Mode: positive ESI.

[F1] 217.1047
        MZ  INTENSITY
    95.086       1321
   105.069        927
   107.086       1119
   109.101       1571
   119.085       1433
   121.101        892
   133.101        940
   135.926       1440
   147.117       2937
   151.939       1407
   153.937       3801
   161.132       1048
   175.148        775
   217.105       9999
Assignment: Reads as inorganic or metal-containing ion. This scan alone may not settle the call. (p = 0.78). It comes off at 459 s.

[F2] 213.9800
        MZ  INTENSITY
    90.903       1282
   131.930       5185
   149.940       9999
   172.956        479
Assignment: Reads as inorganic or metal-containing ion. (p = 0.80). It comes off at 453 s.

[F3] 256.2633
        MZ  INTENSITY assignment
    57.070        399 C4H9+ loss of C12H25NO
    60.055        174
    87.977        279
    88.076       1154 C4H10NO+ loss of C12H24
   102.091        370 C5H12NO+ loss of C11H22
   111.102        195
   116.896        211
   140.068        245
   166.864        225
   256.263       9999 C16H34NO+ precursor
Assignment: Tentatively 4-Dodecylmorpholine, CCCCCCCCCCCCN1CCOCC1 or a related isomer (C16H33NO, [M+H]+). This scan alone may not settle the call. (p = 0.54). It comes off at 455 s.
Ranked candidates for C16H33NO [M+H]+: 54% 4-Dodecylmorpholine, CCCCCCCCCCCCN1CCOCC1; 17% Palmitamide, CCCCCCCCCCCCCCCC(N)=O; 3% 4-(9,9-dimethyldecyl)morpholine, CC(C)(C)CCCCCCCCN1CCOCC1; 26% none of these

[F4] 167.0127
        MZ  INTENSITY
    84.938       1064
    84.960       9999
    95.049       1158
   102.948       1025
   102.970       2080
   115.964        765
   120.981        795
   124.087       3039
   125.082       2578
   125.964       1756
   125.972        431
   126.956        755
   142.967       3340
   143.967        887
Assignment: Reads as inorganic or metal-containing ion. This scan alone may not settle the call. (p = 0.78). It comes off at 461 s.

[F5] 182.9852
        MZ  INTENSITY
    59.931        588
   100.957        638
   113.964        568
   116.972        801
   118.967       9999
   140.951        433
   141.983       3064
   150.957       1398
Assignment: Reads as inorganic or metal-containing ion. (p = 0.80). It comes off at 457 s.

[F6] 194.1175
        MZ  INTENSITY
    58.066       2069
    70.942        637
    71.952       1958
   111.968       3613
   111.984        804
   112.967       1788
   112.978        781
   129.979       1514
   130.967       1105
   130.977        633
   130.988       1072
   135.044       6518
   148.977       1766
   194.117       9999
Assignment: C11H16NO2+; most likely C11H16NO2 as [M]+. No structure assigned. It comes off at 454 s.

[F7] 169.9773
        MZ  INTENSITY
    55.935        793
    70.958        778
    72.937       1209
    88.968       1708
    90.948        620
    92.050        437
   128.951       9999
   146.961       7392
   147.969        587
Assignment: Reads as inorganic or metal-containing ion. (p = 0.80). It comes off at 457 s.

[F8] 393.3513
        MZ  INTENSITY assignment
    81.070       1565    C6H9+
    95.086       3064   C7H11+
   109.101       2251   C8H13+
   119.086        872   C9H11+
   121.101       1461   C9H13+
   133.101       1606  C10H13+
   145.101       1697  C11H13+
   149.132       1918  C11H17+
   159.117       2829  C12H15+
   163.148       1695  C12H19+
   177.164       1601  C13H21+
   187.148       1775  C14H19+
   189.163       1476  C14H21+
   393.352       9999 C29H45+ precursor
Assignment: Ion formula probably C29H45+. (p = 0.81). It comes off at 460 s.
Ranked candidates for C29H44 [M+H]+: 12% Cc1ccc2c(c1C)CCC1C2(C)CCC2C3(C)CCCC(C)(C)C3CCC12C; 88% none of these

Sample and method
Organism: Rattus
MS platform: Q Exactive
Preparation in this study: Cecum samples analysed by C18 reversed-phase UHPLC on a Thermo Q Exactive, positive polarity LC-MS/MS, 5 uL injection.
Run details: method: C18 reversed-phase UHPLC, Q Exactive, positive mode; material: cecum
Project: SEED - Rat Cecum
Repository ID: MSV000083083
